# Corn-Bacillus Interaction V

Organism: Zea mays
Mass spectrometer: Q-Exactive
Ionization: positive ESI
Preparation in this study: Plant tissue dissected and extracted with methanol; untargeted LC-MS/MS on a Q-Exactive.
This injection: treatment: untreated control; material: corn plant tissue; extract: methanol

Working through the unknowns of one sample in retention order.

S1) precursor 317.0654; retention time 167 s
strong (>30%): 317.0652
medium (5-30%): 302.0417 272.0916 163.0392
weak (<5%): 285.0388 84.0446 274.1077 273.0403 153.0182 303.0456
Best ion formula, uncertain: C16H13O7+.

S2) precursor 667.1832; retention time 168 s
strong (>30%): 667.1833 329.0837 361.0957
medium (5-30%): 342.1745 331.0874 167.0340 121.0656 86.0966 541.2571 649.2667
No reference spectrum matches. No confident formula. Fragments with one fitting formula: 121.0656 C8H9O+, 86.0966 C5H12N+. Commonly read as 86.0966 (leucine or isoleucine immonium), though other structures fit.

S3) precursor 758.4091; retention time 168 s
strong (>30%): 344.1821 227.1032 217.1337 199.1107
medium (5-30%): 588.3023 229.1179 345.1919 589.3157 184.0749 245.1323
C37H56N7O10+; most likely C37H55N7O10 as [M+H]+. No structure assigned. (p = 0.80).
Chance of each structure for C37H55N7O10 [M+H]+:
CC(NC(=O)C(N)C(C)C)C(=O)N1CCCC1C(=O)NC(Cc1ccccc1)C(=O)N1CCCC1C(=O)NC(CCC(=O)O)C(=O)NC(C(=O)O)C(C)C (in silico) (15%)
none of these (85%)

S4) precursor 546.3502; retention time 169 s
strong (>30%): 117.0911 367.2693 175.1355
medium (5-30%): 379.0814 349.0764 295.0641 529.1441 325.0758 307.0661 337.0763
Best ion formula, uncertain: C24H52NO12+. (p = 0.56)

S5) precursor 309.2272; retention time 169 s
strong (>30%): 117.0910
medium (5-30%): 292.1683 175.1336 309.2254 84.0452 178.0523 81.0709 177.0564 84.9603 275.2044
C15H33O6+; most likely C15H32O6 as [M+H]+. No structure assigned. Likely class: Organooxygen compounds. This scan alone may not settle the call. (p = 0.88).
Chance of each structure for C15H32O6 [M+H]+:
PPG (5), CC(O)COC(C)COC(C)COC(C)COC(C)CO (20%)
OCCCOCCCOCCCOCCCOCCCO (7%)
CC(O)COCC(C)OC(C)COCC(C)OC(C)CO (3%)
none of these (70%)

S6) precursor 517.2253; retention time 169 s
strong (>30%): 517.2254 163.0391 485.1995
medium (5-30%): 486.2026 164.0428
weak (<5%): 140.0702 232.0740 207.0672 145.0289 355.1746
C22H38NaO12+; most likely C22H38O12 as [M+Na]+. No structure assigned. This scan alone may not settle the call. (p = 0.80)

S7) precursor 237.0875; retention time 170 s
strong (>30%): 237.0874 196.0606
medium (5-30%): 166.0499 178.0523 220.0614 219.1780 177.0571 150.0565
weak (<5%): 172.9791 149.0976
Best ion formula, uncertain: C11H13N2O4+. This scan alone may not settle the call. (p = 0.81)

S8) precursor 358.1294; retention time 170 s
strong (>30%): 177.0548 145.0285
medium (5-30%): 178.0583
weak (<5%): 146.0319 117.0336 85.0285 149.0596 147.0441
Best ion formula, uncertain: C19H20NO6+. (p = 0.83)

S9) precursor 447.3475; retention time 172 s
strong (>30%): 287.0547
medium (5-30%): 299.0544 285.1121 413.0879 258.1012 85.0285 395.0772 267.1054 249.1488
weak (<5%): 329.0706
Best ion formula, uncertain: C28H47O4+. This scan alone may not settle the call. Much of the strong signal is not assigned to this ion.

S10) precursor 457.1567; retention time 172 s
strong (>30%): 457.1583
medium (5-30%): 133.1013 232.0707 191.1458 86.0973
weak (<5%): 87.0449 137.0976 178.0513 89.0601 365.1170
C21H26N2NaO8+; most likely C21H26N2O8 as [M+Na]+. No structure assigned. Likely class: Benzene and substituted derivatives. This ion alone may not settle the call. (p = 0.78)

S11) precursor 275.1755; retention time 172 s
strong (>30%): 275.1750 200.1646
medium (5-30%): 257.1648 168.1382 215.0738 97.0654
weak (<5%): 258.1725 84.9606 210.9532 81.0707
The ion is C16H23N2O2+.

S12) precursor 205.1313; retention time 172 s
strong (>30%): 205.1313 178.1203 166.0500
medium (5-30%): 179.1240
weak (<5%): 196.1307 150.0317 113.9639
Best ion formula, uncertain: C10H18N2NaO+.

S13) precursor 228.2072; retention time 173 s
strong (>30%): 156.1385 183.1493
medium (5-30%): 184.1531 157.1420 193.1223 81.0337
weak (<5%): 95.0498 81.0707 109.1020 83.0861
Best ion formula, uncertain: C12H26N3O+. This scan alone may not settle the call. (p = 0.84)

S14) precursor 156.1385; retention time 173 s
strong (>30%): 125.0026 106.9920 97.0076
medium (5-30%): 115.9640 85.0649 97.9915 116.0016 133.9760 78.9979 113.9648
Best ion formula, uncertain: C9H18NO+. May be an in-source fragment. Much of the strong signal is not assigned to this ion.

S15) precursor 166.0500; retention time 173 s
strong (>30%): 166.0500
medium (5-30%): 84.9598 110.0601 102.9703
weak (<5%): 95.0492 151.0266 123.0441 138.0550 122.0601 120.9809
Probably not a sample metabolite as such: calcium adduct ion, CaC2H12N3O3+. (p = 0.59)

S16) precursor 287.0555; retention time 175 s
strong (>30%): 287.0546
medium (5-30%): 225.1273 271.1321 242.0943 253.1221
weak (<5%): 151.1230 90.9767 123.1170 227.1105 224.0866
Best ion formula, uncertain: C15H11O6+. This scan alone may not settle the call.

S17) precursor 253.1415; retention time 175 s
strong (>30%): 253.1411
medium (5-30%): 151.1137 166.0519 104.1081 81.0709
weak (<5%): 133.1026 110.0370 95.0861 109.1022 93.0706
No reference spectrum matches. No confident formula. Fragments with one fitting formula: 104.1081 C5H14NO+, 95.0861 C7H11+, 81.0709 C6H9+. Commonly read as 104.1081 (choline), though other structures fit.

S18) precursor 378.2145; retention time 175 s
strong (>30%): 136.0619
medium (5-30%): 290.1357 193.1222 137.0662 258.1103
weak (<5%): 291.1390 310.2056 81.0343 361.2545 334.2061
Best ion formula, uncertain: C18H28N5O4+. (p = 0.70).
Chance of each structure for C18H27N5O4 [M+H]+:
COC(=O)CCCCCCCC1OC(n2cnc3c(N)ncnc32)CC1O (in silico) (13%)
none of these (87%)

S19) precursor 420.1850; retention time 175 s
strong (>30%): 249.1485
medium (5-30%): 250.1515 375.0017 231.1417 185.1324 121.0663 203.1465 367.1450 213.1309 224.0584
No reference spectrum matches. No confident formula.

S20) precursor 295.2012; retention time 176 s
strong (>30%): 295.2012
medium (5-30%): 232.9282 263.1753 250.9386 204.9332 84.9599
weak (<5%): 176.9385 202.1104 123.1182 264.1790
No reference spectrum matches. No confident formula. Neutral losses: CH4O to 263.1753.

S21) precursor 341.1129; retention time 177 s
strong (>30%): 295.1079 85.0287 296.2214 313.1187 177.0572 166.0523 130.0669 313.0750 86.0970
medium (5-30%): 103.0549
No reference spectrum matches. No confident formula. Neutral losses: CO to 313.1187, CH2O2 to 295.1079. Fragments with one fitting formula: 103.0549 C8H7+, 86.0970 C5H12N+, 85.0287 C4H5O2+. Commonly read as 86.0970 (leucine or isoleucine immonium), though other structures fit.

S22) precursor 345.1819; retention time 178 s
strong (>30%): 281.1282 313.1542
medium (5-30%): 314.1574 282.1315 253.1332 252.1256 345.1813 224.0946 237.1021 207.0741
C19H25N2O4+; most likely C19H24N2O4 as [M+H]+. No structure assigned. (p = 0.86)

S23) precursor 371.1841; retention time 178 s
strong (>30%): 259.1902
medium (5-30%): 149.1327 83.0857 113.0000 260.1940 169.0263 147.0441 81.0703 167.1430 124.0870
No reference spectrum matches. No confident formula. Fragments with one fitting formula: 149.1327 C11H17+, 83.0857 C6H11+, 81.0703 C6H9+.

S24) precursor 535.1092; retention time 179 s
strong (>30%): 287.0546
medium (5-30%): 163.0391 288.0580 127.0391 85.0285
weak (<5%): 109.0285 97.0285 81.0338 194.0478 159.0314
[M+H]+ of C24H22O14; a weak lead is UNII-Y21Y84KXUM, O=C(O)CC(=O)OCC1OC(Oc2c(-c3ccc(O)cc3)oc3cc(O)cc(O)c3c2=O)C(O)C(O)C1O or something close to it. Likely class: Flavonoids. (p = 0.67).
Chance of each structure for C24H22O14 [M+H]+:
UNII-Y21Y84KXUM, O=C(O)CC(=O)OCC1OC(Oc2c(-c3ccc(O)cc3)oc3cc(O)cc(O)c3c2=O)C(O)C(O)C1O (67%)
none of these (33%)

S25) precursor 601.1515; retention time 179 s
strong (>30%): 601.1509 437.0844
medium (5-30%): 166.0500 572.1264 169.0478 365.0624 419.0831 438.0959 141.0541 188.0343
[M+Na]+ of C27H30O14; a weak lead is Vitexin-2''-O-rhamnoside, CC1OC(OC2C(c3c(O)cc(O)c4c(=O)cc(-c5ccc(O)cc5)oc34)OC(CO)C(O)C2O)C(O)C(O)C1O or something close to it. (p = 0.62).
Chance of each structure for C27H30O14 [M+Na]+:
Vitexin-2''-O-rhamnoside, CC1OC(OC2C(c3c(O)cc(O)c4c(=O)cc(-c5ccc(O)cc5)oc34)OC(CO)C(O)C2O)C(O)C(O)C1O (14%)
isovitexin 2''-O-rhamnoside, CC1OC(OC2C(c3c(O)cc4oc(-c5ccc(O)cc5)cc(=O)c4c3O)OC(CO)C(O)C2O)C(O)C(O)C1O (5%)
none of these (81%)

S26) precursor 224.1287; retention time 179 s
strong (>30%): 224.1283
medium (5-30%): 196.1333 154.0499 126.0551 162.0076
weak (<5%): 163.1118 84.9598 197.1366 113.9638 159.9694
Best ion formula, uncertain: C12H18NO3+. (p = 0.59)

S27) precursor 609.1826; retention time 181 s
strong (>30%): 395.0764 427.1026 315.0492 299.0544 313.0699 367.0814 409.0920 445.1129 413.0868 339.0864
The ion is C28H33O15+. Likely class: Flavonoids. (p = 0.99)

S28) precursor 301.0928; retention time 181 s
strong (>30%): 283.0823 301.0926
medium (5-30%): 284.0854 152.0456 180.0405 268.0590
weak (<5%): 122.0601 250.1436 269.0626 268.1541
Best ion formula, uncertain: C14H13N4O4+. (p = 0.67)

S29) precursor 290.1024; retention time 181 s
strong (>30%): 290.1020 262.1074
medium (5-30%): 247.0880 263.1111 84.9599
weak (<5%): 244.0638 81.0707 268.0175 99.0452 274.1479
C15H16NO5+; most likely C15H15NO5 as [M+H]+. No structure assigned. This scan alone may not settle the call. (p = 0.73)

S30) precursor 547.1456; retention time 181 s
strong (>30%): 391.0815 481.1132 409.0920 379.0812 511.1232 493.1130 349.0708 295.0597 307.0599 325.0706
The ion is C26H27O13+. Likely class: Flavonoids. (p = 1.00)

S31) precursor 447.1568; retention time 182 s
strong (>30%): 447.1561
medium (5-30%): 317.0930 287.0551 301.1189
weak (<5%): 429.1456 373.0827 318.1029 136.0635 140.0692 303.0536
C20H28N2NaO6S+; most likely C20H28N2O6S as [M+Na]+. No structure assigned. This scan alone may not settle the call. (p = 0.71)

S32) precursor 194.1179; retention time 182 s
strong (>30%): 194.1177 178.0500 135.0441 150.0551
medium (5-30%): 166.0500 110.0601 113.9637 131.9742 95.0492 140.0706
C11H16NO2+; most likely C11H15NO2 as [M+H]+. No structure assigned. (p = 0.71)

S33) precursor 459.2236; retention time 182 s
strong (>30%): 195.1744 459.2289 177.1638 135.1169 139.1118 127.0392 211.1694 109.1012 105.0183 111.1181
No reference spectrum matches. No confident formula. Neutral losses: C12H20O10 to 135.1169. Fragments with one fitting formula: 135.1169 C10H15+, 109.1012 C8H13+, 105.0183 C3H5O4+.

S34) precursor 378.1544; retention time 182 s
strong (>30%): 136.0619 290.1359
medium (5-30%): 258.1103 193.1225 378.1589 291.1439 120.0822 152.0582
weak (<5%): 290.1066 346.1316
Best ion formula, uncertain: C19H24NO7+.
